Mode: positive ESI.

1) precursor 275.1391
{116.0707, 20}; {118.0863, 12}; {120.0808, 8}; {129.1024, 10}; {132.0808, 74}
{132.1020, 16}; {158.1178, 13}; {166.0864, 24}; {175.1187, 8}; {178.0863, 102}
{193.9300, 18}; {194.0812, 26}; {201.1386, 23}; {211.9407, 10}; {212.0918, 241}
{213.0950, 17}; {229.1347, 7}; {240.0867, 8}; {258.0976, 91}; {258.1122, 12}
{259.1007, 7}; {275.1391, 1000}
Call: Ion formula probably C15H19N2O3+. This scan alone may not settle the call. Retention time: 2.2 min.

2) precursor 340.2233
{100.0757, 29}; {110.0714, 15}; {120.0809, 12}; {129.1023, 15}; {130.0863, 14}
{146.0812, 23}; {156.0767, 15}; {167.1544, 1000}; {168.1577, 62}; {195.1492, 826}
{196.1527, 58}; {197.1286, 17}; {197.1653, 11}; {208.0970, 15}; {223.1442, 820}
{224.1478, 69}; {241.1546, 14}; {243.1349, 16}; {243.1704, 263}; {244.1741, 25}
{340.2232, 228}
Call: Ion formula probably C17H30N3O4+. Confidence 0.78. Retention time: 2.2 min.
Assigned peaks: 167.1544 = C10H19N2+; 195.1492 = C11H19N2O+; 223.1442 = C12H19N2O2+; 243.1704 = C12H23N2O3+; 340.2232 = precursor

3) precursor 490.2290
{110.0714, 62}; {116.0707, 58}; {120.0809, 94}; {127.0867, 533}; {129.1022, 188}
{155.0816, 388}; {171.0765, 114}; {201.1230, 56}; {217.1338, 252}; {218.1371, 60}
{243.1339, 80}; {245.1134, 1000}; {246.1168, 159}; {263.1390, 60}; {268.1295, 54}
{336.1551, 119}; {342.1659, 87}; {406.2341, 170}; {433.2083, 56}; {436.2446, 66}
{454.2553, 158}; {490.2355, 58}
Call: Likely formula C23H31N5O7 ([M+H]+, ion C23H32N5O7+). Likely class: Polypeptides. Confidence 0.89. Retention time: 2.1 min.
Assigned peaks: 110.0714 = C5H8N3+; 116.0707 = C5H10NO2+; 127.0867 = C6H11N2O+; 155.0816 = C7H11N2O2+; 171.0765 = C7H11N2O3+; 201.1230 = C9H17N2O3+; 217.1338 = C13H17N2O+; 243.1339 = C11H19N2O4+; 245.1134 = C10H17N2O5+; 263.1390 = C14H19N2O3+; 268.1295 = C12H18N3O4+; 336.1551 = C16H22N3O5+; 342.1659 = C15H24N3O6+; 406.2341 = C21H32N3O5+; 433.2083 = C21H29N4O6+; 490.2355 = precursor

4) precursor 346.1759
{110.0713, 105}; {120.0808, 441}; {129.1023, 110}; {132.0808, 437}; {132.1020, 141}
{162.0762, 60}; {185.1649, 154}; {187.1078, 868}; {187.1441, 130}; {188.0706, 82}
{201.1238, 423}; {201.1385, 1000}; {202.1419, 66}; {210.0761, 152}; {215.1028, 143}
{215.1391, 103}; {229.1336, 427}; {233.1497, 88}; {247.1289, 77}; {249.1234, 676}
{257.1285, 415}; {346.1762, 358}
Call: Ion formula probably C18H24N3O4+. Another ion of the same compound would help confirm this. Confidence 0.74. Retention time: 2.1 min.
Assigned peaks: 110.0713 = C5H8N3+; 132.0808 = C9H10N+; 132.1020 = C6H14NO2+; 162.0762 = C6H12NO4+; 187.1078 = C8H15N2O3+; 187.1441 = C9H19N2O2+; 188.0706 = C11H10NO2+; 201.1238 = C9H17N2O3+; 201.1385 = C13H17N2+; 210.0761 = C10H12NO4+; 215.1028 = C9H15N2O4+; 215.1391 = C10H19N2O3+; 229.1336 = C14H17N2O+; 249.1234 = C13H17N2O3+; 257.1285 = C15H17N2O2+; 346.1762 = precursor

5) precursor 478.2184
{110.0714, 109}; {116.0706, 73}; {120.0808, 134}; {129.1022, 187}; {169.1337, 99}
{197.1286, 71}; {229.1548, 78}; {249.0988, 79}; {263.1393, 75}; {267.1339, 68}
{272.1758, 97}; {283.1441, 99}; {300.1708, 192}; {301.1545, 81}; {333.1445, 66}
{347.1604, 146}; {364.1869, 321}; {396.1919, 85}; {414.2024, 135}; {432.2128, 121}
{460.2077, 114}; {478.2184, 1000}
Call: Likely formula C23H31N3O8 ([M+H]+, ion C23H32N3O8+). Confidence 0.86. Retention time: 2.2 min.
Assigned peaks: 110.0714 = C5H8N3+; 116.0706 = C5H10NO2+; 169.1337 = C9H17N2O+; 197.1286 = C10H17N2O2+; 229.1548 = C11H21N2O3+; 249.0988 = C13H15NO4+•; 263.1393 = C14H19N2O3+; 267.1339 = C13H19N2O4+; 272.1758 = C16H22N3O+; 283.1441 = C17H19N2O2+; 300.1708 = C17H22N3O2+; 301.1545 = C17H21N2O3+; 333.1445 = C17H21N2O5+; 347.1604 = C18H23N2O5+; 364.1869 = C18H26N3O5+; 396.1919 = C22H26N3O4+; 414.2024 = C22H28N3O5+; 432.2128 = C22H30N3O6+; 460.2077 = C23H30N3O7+; 478.2184 = precursor

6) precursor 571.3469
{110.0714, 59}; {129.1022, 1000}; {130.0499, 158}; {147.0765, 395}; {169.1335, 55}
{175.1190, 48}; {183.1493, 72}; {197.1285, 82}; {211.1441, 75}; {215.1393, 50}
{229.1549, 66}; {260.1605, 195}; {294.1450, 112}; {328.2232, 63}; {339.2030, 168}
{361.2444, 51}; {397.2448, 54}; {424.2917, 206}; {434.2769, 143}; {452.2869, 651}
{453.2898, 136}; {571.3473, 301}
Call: Likely formula C26H46N6O8 ([M+H]+, ion C26H47N6O8+). This scan alone may not settle the call. Confidence 0.79. Retention time: 2.2 min.
Assigned peaks: 110.0714 = C5H8N3+; 130.0499 = C5H8NO3+; 147.0765 = C5H11N2O3+; 169.1335 = C9H17N2O+; 175.1190 = C6H15N4O2+; 183.1493 = C10H19N2O+; 197.1285 = C10H17N2O2+; 211.1441 = C11H19N2O2+; 215.1393 = C10H19N2O3+; 229.1549 = C11H21N2O3+; 260.1605 = C11H22N3O4+; 294.1450 = C14H20N3O4+; 328.2232 = C16H30N3O4+; 361.2444 = C16H33N4O5+; 397.2448 = C19H33N4O5+; 452.2869 = C22H38N5O5+; 571.3473 = precursor

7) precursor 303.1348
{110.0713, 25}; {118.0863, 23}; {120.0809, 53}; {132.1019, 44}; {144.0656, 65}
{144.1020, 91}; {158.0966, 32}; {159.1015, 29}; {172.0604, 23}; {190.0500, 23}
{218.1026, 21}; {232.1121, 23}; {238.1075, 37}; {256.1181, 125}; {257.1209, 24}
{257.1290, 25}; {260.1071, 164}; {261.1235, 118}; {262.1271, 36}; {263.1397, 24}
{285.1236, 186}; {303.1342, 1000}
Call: Ion formula probably C16H19N2O4+. This scan alone may not settle the call. Confidence 0.82. Retention time: 2.2 min.
Assigned peaks: 118.0863 = C5H12NO2+; 132.1019 = C6H14NO2+; 144.0656 = C6H10NO3+; 144.1020 = C7H14NO2+; 158.0966 = C11H12N+; 159.1015 = C8H15O3+; 172.0604 = C7H10NO4+; 190.0500 = C10H8NO3+; 238.1075 = C12H16NO4+; 257.1290 = C15H17N2O2+; 261.1235 = C14H17N2O3+; 285.1236 = C16H17N2O3+; 303.1342 = precursor

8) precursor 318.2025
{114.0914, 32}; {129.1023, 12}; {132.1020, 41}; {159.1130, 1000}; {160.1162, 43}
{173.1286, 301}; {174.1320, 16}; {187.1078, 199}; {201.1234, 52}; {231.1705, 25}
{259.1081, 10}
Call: Likely formula C14H27N3O5 ([M+H]+, ion C14H28N3O5+). Likely class: Carboxylic acids and derivatives. Confidence 1.00. Retention time: 2.0 min.
Possible structures for C14H27N3O5 [M+H]+ (probability): Ser-Val-Leu, CC(C)CC(NC(=O)C(NC(=O)C(N)CO)C(C)C)C(=O)O: 25%; Ser-Val-Ile, CCC(C)C(NC(=O)C(NC(=O)C(N)CO)C(C)C)C(=O)O: 12%; other: 63%
Assigned peaks: 132.1020 = C6H14NO2+; 159.1130 = C7H15N2O2+; 173.1286 = C8H17N2O2+; 187.1078 = C8H15N2O3+; 201.1234 = C9H17N2O3+

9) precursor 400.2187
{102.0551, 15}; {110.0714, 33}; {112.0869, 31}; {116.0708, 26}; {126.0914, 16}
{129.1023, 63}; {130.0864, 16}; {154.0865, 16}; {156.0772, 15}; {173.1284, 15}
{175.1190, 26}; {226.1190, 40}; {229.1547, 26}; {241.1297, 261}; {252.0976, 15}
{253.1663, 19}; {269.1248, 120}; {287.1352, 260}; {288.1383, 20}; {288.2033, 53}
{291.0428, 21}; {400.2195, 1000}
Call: Ion formula probably C17H30N5O6+. Another ion of the same compound would help confirm this. Confidence 0.87. Retention time: 2.1 min.
Assigned peaks: 102.0551 = C4H8NO2+; 110.0714 = C5H8N3+; 112.0869 = C5H10N3+; 116.0708 = C5H10NO2+; 126.0914 = C7H12NO+; 130.0864 = C6H12NO2+; 154.0865 = C8H12NO2+; 156.0772 = C6H10N3O2+; 173.1284 = C8H17N2O2+; 175.1190 = C6H15N4O2+; 226.1190 = C10H16N3O3+; 229.1547 = C11H21N2O3+; 241.1297 = C10H17N4O3+; 252.0976 = C11H14N3O4+; 253.1663 = C12H21N4O2+; 269.1248 = C11H17N4O4+; 287.1352 = C11H19N4O5+; 288.2033 = C12H26N5O3+; 400.2195 = precursor

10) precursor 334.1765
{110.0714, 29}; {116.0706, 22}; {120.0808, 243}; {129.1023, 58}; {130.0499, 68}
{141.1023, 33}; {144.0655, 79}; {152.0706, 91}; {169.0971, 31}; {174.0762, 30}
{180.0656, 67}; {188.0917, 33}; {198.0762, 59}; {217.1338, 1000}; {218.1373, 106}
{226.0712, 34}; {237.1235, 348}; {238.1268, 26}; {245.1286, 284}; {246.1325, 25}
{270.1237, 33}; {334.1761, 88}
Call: Tentatively Pro-Phe-Ala, CC(NC(=O)C(Cc1ccccc1)NC(=O)C1CCCN1)C(=O)O or a related isomer (C17H23N3O4, [M+H]+). Confidence 0.51. Retention time: 2.0 min.
Possible structures for C17H23N3O4 [M+H]+ (probability): Pro-Phe-Ala, CC(NC(=O)C(Cc1ccccc1)NC(=O)C1CCCN1)C(=O)O: 23%; other: 77%
Assigned peaks: 130.0499 = C5H8NO3+; 144.0655 = C6H10NO3+; 152.0706 = C8H10NO2+; 180.0656 = C9H10NO3+; 198.0762 = C9H12NO4+; 217.1338 = C13H17N2O+; 237.1235 = C12H17N2O3+; 245.1286 = C14H17N2O2+; 334.1761 = precursor

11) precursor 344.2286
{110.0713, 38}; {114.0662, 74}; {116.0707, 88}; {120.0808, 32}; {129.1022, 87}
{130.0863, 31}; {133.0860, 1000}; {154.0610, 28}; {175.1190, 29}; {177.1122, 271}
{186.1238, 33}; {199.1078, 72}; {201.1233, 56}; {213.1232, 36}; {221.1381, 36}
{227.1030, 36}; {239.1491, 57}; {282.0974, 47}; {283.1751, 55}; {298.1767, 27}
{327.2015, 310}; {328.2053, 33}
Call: [M+NH4]+ of C14H30O8, probably heptaethylene glycol, OCCOCCOCCOCCOCCOCCOCCO. Likely class: Organooxygen compounds. Confidence 0.78. Retention time: 2.0 min.
Possible structures for C14H30O8 [M+NH4]+ (probability): heptaethylene glycol, OCCOCCOCCOCCOCCOCCOCCO: 78%; other: 22%
Assigned peaks: 133.0860 = C6H13O3+; 177.1122 = C8H17O4+; 239.1491 = C10H23O6+; 283.1751 = C12H27O7+; 327.2015 = C14H31O8+

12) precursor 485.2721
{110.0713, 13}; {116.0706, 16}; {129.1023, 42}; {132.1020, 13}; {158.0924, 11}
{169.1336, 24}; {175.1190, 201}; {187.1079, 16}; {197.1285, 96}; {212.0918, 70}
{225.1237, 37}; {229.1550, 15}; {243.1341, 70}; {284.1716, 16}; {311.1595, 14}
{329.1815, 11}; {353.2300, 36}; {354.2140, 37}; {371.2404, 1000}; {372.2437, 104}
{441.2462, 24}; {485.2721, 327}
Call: Ion formula probably C21H37N6O7+. Confidence 0.59. Retention time: 1.9 min.
Assigned peaks: 175.1190 = C6H15N4O2+; 197.1285 = C10H17N2O2+; 212.0918 = C10H14NO4+; 243.1341 = C11H19N2O4+; 371.2404 = C16H31N6O4+; 485.2721 = precursor

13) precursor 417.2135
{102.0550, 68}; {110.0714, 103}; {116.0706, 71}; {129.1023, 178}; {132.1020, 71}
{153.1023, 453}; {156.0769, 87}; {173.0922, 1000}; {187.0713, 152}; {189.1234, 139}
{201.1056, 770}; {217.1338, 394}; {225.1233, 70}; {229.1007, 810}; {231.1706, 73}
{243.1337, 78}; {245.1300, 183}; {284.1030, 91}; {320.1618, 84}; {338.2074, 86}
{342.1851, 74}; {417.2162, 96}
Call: Likely formula C21H28N4O5 ([M+H]+, ion C21H29N4O5+). This scan alone may not settle the call. Confidence 0.89. Retention time: 2.0 min.
Possible structures for C21H28N4O5 [M+H]+ (probability): O=C(O)CNC(=O)C1CCCN1C(=O)C(Cc1ccccc1)NC(=O)C1CCCN1: 42%; other: 58%
Assigned peaks: 102.0550 = C4H8NO2+; 110.0714 = C5H8N3+; 116.0706 = C5H10NO2+; 132.1020 = C6H14NO2+; 153.1023 = C8H13N2O+; 156.0769 = C6H10N3O2+; 173.0922 = C7H13N2O3+; 187.0713 = C7H11N2O4+; 189.1234 = C8H17N2O3+; 217.1338 = C13H17N2O+; 225.1233 = C11H17N2O3+; 229.1007 = C18H13+; 231.1706 = C11H23N2O3+; 243.1337 = C11H19N2O4+; 284.1030 = C15H14N3O3+; 417.2162 = precursor

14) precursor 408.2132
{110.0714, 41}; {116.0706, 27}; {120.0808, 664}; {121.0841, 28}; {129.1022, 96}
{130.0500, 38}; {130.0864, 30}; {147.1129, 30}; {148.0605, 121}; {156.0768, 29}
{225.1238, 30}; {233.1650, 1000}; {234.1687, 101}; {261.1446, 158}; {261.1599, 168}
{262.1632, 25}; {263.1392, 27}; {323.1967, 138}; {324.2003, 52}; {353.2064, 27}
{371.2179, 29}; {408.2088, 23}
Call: Tentatively Phe-Leu-Glu, CC(C)CC(NC(=O)C(N)Cc1ccccc1)C(=O)NC(CCC(=O)O)C(=O)O or a related isomer (C20H29N3O6, [M+H]+). Likely class: Polypeptides. Confidence 0.52. Retention time: 2.1 min.
Possible structures for C20H29N3O6 [M+H]+ (probability): Phe-Leu-Glu, CC(C)CC(NC(=O)C(N)Cc1ccccc1)C(=O)NC(CCC(=O)O)C(=O)O: 15%; Phe-Ile-Glu, CCC(C)C(NC(=O)C(N)Cc1ccccc1)C(=O)NC(CCC(=O)O)C(=O)O: 11%; Ile-Phe-Glu, CCC(C)C(N)C(=O)NC(Cc1ccccc1)C(=O)NC(CCC(=O)O)C(=O)O: 3%; other: 71%
Assigned peaks: 110.0714 = C5H8N3+; 148.0605 = C5H10NO4+; 233.1650 = C14H21N2O+; 261.1446 = C11H21N2O5+; 261.1599 = C15H21N2O2+; 323.1967 = C17H27N2O4+; 408.2088 = precursor

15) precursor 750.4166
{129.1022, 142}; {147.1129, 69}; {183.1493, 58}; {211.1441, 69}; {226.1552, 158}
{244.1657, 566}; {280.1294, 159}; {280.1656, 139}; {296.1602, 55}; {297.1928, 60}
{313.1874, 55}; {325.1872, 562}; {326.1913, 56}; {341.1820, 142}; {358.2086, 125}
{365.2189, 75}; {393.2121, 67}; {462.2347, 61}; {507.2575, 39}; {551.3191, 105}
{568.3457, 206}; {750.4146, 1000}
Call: Ion formula probably C34H56N9O10+. Confidence 0.75. Retention time: 2.0 min.
Assigned peaks: 147.1129 = C6H15N2O2+; 183.1493 = C10H19N2O+; 211.1441 = C11H19N2O2+; 226.1552 = C11H20N3O2+; 244.1657 = C11H22N3O3+; 280.1294 = C13H18N3O4+; 280.1656 = C14H22N3O3+; 296.1602 = C14H22N3O4+; 297.1928 = C14H25N4O3+; 551.3191 = C26H43N6O7+; 568.3457 = C26H46N7O7+; 750.4146 = precursor

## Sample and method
Organism or sample type: Streptomyces sp. BK215
MS platform: Q Exactive
Preparation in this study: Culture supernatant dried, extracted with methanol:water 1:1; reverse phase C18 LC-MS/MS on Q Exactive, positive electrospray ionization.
Run details: material: culture supernatant; method: C18 reverse phase, positive mode, Q Exactive; extract: methanol-water (1:1); medium: R2A; strain: Streptomyces sp. BK215
Data set: Populus trees 153 microbial isolates
MassIVE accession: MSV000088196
